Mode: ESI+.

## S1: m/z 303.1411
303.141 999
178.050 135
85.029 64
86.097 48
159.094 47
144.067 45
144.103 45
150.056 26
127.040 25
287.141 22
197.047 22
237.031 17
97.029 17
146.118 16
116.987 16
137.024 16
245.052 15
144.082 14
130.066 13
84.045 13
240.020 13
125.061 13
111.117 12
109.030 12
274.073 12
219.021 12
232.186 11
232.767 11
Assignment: By mass alone: 111.117 C8H15+, 97.029 C5H5O2+, 86.097 C5H12N+, 85.029 C4H5O2+, 84.045 C4H6NO+. No formula scored well. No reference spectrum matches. tR 117 s.

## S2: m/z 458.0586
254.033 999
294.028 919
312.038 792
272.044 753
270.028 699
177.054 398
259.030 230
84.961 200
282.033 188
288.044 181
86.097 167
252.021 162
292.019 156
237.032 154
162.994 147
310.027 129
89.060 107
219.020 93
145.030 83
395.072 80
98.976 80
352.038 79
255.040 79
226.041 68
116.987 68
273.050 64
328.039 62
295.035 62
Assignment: By mass alone: 89.060 C4H9O2+. No formula scored well. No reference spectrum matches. tR 124 s.

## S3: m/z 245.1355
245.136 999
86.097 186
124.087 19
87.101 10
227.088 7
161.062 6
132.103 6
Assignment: By mass alone: 124.087 C6H10N3+, 86.097 C5H12N+. Tentative formulas, best first: C8H17N6O3+ (63% of fragment height). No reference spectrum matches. tR 118 s.

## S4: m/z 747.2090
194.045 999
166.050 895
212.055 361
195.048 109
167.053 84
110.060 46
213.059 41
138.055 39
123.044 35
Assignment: Ion formula probably C30H39N2O20+. Estimated probability 0.88. tR 119 s.
Ranked candidates for C15H19NO10 [2M+H]+: DIMBOA + O-Hex, COc1ccc2c(c1)OC(OC1OC(CO)C(O)C(O)C1O)C(=O)N2O: 0.30; something else: 0.70
Peak formulas, by exact mass: 212.055: C9H10NO5+; 194.045: C9H8NO4+; 166.050: C8H8NO3+; 110.060: C6H8NO+

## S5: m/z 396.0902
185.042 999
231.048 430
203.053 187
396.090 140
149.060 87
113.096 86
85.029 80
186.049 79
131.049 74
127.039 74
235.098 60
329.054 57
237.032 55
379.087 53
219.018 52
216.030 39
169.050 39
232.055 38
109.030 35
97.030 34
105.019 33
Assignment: Tentatively DIMBOA + O-Hex, COc1ccc2c(c1)OC(OC1OC(CO)C(O)C(O)C1O)C(=O)N2O or a related isomer (C15H19NO10, [M+Na]+). A better scan would help confirm this. Estimated probability 0.62. tR 124 s.
Ranked candidates for C15H19NO10 [M+Na]+: DIMBOA + O-Hex, COc1ccc2c(c1)OC(OC1OC(CO)C(O)C(O)C1O)C(=O)N2O: 0.62; O=C1C(OC2OC(CO)C(O)C(O)C2O)Oc2cc(CO)ccc2N1O: 0.04; COC(=O)CC(C=CC(=O)O)=C(C#N)OC1OC(CO)C(O)C(O)C1O: 0.03; something else: 0.31
Peak formulas, by exact mass: 396.090: C15H19NNaO10+ (precursor); 231.048: C7H12NaO7+ (loss of C8H7NO3); 203.053: C6H12NaO6+ (loss of C9H7NO4); 185.042: C6H10NaO5+; 149.060: C9H9O2+; 131.049: C9H7O+; 127.039: C6H7O3+; 113.096: C7H13O+; 85.029: C4H5O2+

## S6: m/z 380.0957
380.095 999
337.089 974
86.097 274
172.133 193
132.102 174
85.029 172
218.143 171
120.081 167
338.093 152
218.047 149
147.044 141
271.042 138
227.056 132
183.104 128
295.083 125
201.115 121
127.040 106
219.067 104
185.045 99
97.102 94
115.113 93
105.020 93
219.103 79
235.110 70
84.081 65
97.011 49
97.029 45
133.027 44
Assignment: C15H19NNaO9+; most likely C15H19NO9 as [M+Na]+. No structure assigned. A better scan would help confirm this. Estimated probability 0.81. tR 124 s.
Ranked candidates for C15H19NO9 [M+Na]+: cyclo-dopa 5-O-glucoside, O=C(O)C1Cc2cc(OC3OC(CO)C(O)C(O)C3O)c(O)cc2N1: 0.32; COc1ccc(C=C[N+](=O)[O-])cc1OC1OC(CO)C(O)C(O)C1O: 0.08; COc1cc(C=C[N+](=O)[O-])ccc1OC1OC(CO)C(O)C(O)C1O: 0.04; something else: 0.56
Peak formulas, by exact mass: 380.095: C15H19NNaO9+ (precursor); 337.089: C14H18NaO8+ (loss of HNCO); 271.042: C9H12NaO8+ (loss of C6H7NO); 227.056: C10H11O6+ (loss of C5H8NNaO3); 219.103: C13H15O3+ (loss of C2H4NNaO6); 201.115: C13H15NO+•; 185.045: C8H9O5+ (loss of C7H10NNaO4); 183.104: C13H13N+•; 147.044: C9H7O2+; 132.102: C6H14NO2+; 127.040: C7H6NNa+•; 120.081: C8H10N+; 97.102: C7H13+; 97.029: C5H5O2+; 86.097: C5H12N+; 85.029: C4H5O2+; 84.081: C5H10N+

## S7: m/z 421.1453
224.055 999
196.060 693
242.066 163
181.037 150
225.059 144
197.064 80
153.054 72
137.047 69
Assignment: Likely COc1ccc2c(c1OC)OC(OC1OC(CO)C(O)C(O)C1O)C(=O)N2O or a close isomer (C16H21NO11, [M+NH4]+). Estimated probability 0.72. tR 120 s.
Ranked candidates for C16H21NO11 [M+NH4]+: COc1ccc2c(c1OC)OC(OC1OC(CO)C(O)C(O)C1O)C(=O)N2O: 0.72; something else: 0.28
Peak formulas, by exact mass: 242.066: C10H12NO6+ (loss of C6H13NO5); 224.055: C10H10NO5+ (loss of C6H15NO6); 196.060: C9H10NO4+; 181.037: C8H7NO4+•; 153.054: C8H9O3+

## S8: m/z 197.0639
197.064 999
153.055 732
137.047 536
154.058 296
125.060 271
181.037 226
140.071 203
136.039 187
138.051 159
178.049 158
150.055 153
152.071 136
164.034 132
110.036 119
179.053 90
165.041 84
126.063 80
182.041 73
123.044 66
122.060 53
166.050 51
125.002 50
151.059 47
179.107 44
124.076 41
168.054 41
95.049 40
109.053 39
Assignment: C9H10NO4+; most likely C9H9NO4 as [M+H]+. No structure assigned. What was isolated is the M+1 isotope of that ion. Estimated probability 0.91. tR 122 s.

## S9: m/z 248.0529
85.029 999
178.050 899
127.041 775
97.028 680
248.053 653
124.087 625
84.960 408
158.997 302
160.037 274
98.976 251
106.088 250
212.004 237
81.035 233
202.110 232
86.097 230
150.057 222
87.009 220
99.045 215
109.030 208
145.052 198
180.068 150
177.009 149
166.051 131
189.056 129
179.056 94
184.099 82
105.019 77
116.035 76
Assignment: Composition C10H11NNaO5+; not identified further. Another ion of the same compound would help confirm this. tR 116 s.

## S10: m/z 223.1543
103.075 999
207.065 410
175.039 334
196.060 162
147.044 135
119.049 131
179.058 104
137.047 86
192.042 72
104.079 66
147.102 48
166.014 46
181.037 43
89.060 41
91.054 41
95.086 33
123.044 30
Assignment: [M+H]+ of C10H22O5, probably Tetraglyme, COCCOCCOCCOCCOC. Some main peaks are unassigned, so the spectrum may be mixed. tR 117 s.

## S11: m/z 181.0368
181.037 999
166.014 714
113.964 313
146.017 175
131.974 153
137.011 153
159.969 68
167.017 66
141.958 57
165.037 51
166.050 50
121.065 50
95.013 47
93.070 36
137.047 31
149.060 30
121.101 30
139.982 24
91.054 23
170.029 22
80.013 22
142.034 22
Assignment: No formula scored well. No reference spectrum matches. tR 122 s.

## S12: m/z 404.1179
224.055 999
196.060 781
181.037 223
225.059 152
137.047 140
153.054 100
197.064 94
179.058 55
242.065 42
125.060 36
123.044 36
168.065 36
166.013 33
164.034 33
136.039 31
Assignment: Tentatively COc1ccc2c(c1OC)OC(OC1OC(CO)C(O)C(O)C1O)C(=O)N2O or a related isomer (C16H21NO11, [M+H]+). Likely class: Organooxygen compounds. Estimated probability 0.58. tR 121 s.
Ranked candidates for C16H21NO11 [M+H]+: COc1ccc2c(c1OC)OC(OC1OC(CO)C(O)C(O)C1O)C(=O)N2O: 0.58; COc1cc2c(cc1OC)N(O)C(=O)C(OC1OC(CO)C(O)C(O)C1O)O2 (in silico): 0.03; something else: 0.39
Peak formulas, by exact mass: 242.065: C10H12NO6+ (loss of C6H10O5); 224.055: C10H10NO5+ (loss of C6H12O6); 196.060: C9H10NO4+; 181.037: C8H7NO4+•; 153.054: C8H9O3+; 137.047: C7H7NO2+•

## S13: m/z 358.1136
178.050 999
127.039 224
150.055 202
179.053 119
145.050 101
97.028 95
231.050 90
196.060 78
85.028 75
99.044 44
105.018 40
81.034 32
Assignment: Likely HMBOA + O-Hex, COc1ccc2c(c1)OC(OC1OC(CO)C(O)C(O)C1O)C(=O)N2 or a close isomer (C15H19NO9, [M+H]+). Estimated probability 0.72. tR 118 s.
Ranked candidates for C15H19NO9 [M+H]+: HMBOA + O-Hex, COc1ccc2c(c1)OC(OC1OC(CO)C(O)C(O)C1O)C(=O)N2: 0.72; COc1ccc2c(c1)OC(C1OC(CO)C(O)C(O)C1O)C(=O)N2O: 0.03; something else: 0.25
Peak formulas, by exact mass: 231.050: C9H11O7+ (loss of C6H9NO2); 196.060: C9H10NO4+ (loss of C6H10O5); 178.050: C9H8NO3+ (loss of C6H12O6); 150.055: C8H8NO2+; 145.050: C6H9O4+; 127.039: C6H7O3+; 105.018: C3H5O4+; 99.044: C5H7O2+; 97.028: C5H5O2+; 85.028: C4H5O2+

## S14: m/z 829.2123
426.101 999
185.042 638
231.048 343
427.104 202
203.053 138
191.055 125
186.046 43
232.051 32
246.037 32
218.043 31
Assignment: Ion formula probably C32H42N2NaO22+. Likely class: Organooxygen compounds. Estimated probability 0.54. tR 121 s.
Peak formulas, by exact mass: 426.101: C16H21NNaO11+; 231.048: C7H12NaO7+; 203.053: C6H12NaO6+; 191.055: C7H11O6+; 185.042: C6H10NaO5+

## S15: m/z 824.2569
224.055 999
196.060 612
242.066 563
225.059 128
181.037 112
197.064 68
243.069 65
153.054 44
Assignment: Ion formula probably C32H46N3O22+. Another ion of the same compound would help confirm this. Estimated probability 0.82. tR 122 s.
Peak formulas, by exact mass: 242.066: C10H12NO6+; 224.055: C10H10NO5+; 196.060: C9H10NO4+; 181.037: C8H7NO4+•; 153.054: C8H9O3+

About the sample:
Species: Zea mays with Bacillus subtilis
MS platform: Q-Exactive
Preparation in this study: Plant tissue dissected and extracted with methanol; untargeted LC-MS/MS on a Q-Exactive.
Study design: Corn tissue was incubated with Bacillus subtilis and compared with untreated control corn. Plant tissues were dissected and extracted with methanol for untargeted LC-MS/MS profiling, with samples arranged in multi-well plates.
Extract: methanol
Treatment: Bacillus subtilis inoculation
Material: corn plant tissue
Data set: Corn-Bacillus Interaction V
Tags: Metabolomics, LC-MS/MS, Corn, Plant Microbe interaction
